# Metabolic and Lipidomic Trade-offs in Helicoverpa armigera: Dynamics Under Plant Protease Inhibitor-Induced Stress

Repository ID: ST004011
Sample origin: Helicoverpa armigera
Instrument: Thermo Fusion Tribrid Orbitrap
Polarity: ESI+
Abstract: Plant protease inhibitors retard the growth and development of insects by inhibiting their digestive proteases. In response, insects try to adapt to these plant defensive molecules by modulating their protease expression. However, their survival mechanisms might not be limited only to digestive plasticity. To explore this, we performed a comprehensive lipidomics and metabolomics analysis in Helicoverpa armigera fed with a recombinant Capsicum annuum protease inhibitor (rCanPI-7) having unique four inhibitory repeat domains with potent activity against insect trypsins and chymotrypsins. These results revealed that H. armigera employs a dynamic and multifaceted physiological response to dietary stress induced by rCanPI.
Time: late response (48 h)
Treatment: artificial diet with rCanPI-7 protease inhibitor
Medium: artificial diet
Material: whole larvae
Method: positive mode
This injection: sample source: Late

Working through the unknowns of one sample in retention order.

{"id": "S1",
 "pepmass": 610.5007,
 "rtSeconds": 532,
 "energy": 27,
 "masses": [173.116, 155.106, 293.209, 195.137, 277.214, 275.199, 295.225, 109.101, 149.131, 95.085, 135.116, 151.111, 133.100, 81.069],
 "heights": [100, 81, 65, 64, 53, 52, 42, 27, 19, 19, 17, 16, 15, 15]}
C36H68NO6+; most likely C36H64O6 as [M+NH4]+. No structure assigned. This scan alone may not settle the call.
Peak assignments: 295.225 C18H31O3+; 293.209 C18H29O3+; 277.214 C18H29O2+; 275.199 C18H27O2+; 195.137 C12H19O2+; 173.116 C9H17O3+; 155.106 C9H15O2+; 151.111 C10H15O+; 149.131 C11H17+; 135.116 C10H15+; 133.100 C10H13+; 109.101 C8H13+; 95.085 C7H11+; 81.069 C6H9+

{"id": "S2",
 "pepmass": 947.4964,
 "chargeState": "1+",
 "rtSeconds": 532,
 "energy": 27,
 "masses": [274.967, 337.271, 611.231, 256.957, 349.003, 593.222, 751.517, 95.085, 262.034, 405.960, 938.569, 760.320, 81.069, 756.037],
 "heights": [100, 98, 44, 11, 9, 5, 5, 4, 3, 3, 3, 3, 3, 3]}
Tentatively CCCCCC=CCC=CCCCCCCCC(=O)OCC(O)COP(=O)(O)OCC(O)COP(=O)(O)OCC(O)COC(=O)CCCCCCCC=CCC=CCCCCC or a related isomer (C45H82O15P2, [M+Na]+).
Ranked candidates for C45H82O15P2 [M+Na]+: CCCCCC=CCC=CCCCCCCCC(=O)OCC(O)COP(=O)(O)OCC(O)COP(=O)(O)OCC(O)COC(=O)CCCCCCCC=CCC=CCCCCC, p=64%; none of these, p=36%
Peak assignments: 274.967 C3H10NaO9P2+; 256.957 C3H8NaO8P2+; 95.085 C7H11+

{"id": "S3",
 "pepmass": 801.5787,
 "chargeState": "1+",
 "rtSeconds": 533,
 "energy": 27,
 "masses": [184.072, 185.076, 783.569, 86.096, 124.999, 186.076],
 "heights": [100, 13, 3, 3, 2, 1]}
Probably PC 36:3;O, C44H82NO9P, as [M+H]+. The selected precursor is its M+1 isotope peak.

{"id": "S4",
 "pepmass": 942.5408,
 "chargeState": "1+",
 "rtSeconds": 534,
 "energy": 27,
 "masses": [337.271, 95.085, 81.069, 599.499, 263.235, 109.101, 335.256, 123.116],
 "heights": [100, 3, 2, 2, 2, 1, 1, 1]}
Best ion formula, uncertain: C45H86NO15P2+. This ion alone may not settle the call.
Peak assignments: 337.271 C21H37O3+

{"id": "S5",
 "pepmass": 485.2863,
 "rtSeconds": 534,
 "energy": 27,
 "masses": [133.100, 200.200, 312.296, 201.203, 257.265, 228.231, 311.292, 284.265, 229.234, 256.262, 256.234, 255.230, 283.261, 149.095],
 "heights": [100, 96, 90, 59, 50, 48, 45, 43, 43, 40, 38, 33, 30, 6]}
Low-mass fragments fit 133.100 C10H13+. No formula scored well. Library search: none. The spectrum may be mixed.

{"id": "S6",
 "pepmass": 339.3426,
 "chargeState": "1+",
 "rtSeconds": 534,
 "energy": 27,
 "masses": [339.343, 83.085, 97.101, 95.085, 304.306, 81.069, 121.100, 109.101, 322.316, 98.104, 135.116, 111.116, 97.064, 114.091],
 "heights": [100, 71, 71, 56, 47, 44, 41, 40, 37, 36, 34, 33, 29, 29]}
A weak lead: FA 22:1 amide, C22H43NO, [M+H]+. The selected precursor is its M+1 isotope peak.

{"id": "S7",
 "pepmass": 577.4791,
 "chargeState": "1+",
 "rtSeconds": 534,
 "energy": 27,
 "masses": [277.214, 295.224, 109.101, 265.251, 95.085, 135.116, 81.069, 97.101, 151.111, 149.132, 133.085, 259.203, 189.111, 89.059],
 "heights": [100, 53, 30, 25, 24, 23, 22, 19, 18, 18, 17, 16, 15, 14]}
Best ion formula, uncertain: C36H65O5+.
Peak assignments: 295.224 C18H31O3+; 277.214 C18H29O2+; 265.251 C18H33O+; 259.203 C18H27O+; 189.111 C9H17O4+; 151.111 C10H15O+; 149.132 C11H17+; 135.116 C10H15+; 109.101 C8H13+; 97.101 C7H13+; 95.085 C7H11+; 81.069 C6H9+

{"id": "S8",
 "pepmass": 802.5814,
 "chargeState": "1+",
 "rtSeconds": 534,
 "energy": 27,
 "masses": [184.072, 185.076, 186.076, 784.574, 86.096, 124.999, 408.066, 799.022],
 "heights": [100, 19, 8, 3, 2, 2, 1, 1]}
Probably PC 36:3;O, C44H82NO9P, as [M+H]+. The selected precursor is its M+2 isotope peak.
